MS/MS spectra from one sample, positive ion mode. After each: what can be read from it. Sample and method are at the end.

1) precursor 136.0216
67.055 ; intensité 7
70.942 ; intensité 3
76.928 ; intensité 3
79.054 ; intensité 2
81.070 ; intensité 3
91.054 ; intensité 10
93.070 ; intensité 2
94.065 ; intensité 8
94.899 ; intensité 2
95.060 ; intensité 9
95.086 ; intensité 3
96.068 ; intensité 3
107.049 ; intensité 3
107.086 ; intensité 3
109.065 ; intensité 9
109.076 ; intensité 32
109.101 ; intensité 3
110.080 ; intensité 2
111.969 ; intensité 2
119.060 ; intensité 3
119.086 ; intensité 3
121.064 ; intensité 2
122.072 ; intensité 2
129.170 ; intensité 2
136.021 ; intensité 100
Likely inorganic or metal-containing ion. A better scan would help confirm this. (p = 0.77). Retention time: 6.1 min.

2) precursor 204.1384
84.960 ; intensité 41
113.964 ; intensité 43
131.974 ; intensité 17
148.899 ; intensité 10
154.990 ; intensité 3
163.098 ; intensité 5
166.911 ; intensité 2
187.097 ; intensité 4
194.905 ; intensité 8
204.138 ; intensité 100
Tentative composition C13H18NO+. This ion alone may not settle the call. Much of the strong signal is not assigned to this ion. Retention time: 6.2 min.

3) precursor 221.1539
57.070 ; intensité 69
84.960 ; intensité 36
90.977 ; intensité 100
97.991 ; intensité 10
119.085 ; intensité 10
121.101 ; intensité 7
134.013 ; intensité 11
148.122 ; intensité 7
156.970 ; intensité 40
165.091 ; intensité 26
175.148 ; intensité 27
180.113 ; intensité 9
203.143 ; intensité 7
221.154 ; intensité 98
Tentative composition C14H21O2+. Retention time: 6.1 min.

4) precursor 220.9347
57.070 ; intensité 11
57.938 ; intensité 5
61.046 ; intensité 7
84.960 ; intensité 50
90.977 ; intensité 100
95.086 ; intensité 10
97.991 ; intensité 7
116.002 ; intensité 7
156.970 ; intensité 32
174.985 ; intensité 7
Not annotated. Retention time: 6.1 min.

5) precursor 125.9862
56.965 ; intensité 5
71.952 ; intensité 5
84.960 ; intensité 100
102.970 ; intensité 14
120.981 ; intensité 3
Reads as calcium adduct ion (CaC3H4NO2+). (p = 0.65). Retention time: 6.0 min.

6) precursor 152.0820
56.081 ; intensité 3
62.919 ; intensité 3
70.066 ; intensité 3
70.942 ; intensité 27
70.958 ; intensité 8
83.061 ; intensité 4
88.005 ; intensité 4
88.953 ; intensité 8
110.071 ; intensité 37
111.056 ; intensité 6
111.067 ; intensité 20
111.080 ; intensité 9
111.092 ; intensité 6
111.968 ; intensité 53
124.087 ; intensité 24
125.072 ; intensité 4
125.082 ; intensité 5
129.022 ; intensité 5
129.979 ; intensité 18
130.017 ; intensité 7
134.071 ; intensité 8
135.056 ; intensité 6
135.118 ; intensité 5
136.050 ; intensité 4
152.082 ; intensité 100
Tentative composition C7H10N3O+. The call may need more than this one scan. Retention time: 6.1 min.

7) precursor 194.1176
57.070 ; intensité 2
58.066 ; intensité 17 <C3H8N+ (loss of C8H8O2)>
58.961 ; intensité 2
71.952 ; intensité 4
107.049 ; intensité 3 <C7H7O+ (loss of C4H9NO)>
112.978 ; intensité 2
130.989 ; intensité 2
135.044 ; intensité 59 <C8H7O2+ (loss of C3H9N)>
136.047 ; intensité 3
139.112 ; intensité 8 <C9H15O+ (loss of C2HNO)>
194.117 ; intensité 100 <precursor>
Ion C11H16NO2+, likely [M]+ of C11H16NO2; structure open. (p = 0.78). Retention time: 6.1 min.
Possible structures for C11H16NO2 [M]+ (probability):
(4-carboxyphenyl)methyl-trimethylazanium, C[N+](C)(C)Cc1ccc(C(=O)O)cc1: 48%
(3-carboxyphenyl)methyl-trimethylazanium, C[N+](C)(C)Cc1cccc(C(=O)O)c1: 3%
none of these: 49%

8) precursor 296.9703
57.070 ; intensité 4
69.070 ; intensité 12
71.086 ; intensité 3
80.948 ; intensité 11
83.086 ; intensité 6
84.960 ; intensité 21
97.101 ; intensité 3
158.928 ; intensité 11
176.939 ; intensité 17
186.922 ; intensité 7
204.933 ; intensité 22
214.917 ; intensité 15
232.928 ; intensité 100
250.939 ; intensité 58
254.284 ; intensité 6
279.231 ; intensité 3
Likely inorganic or metal-containing ion. (p = 0.80). Retention time: 6.2 min.

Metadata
Organism listed for the study: Mus musculus
Acquired on: Q Exactive
Preparation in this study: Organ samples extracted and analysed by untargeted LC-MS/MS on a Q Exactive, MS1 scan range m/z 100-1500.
Project: ABX 3D Mouse Plates 22-28
Accession: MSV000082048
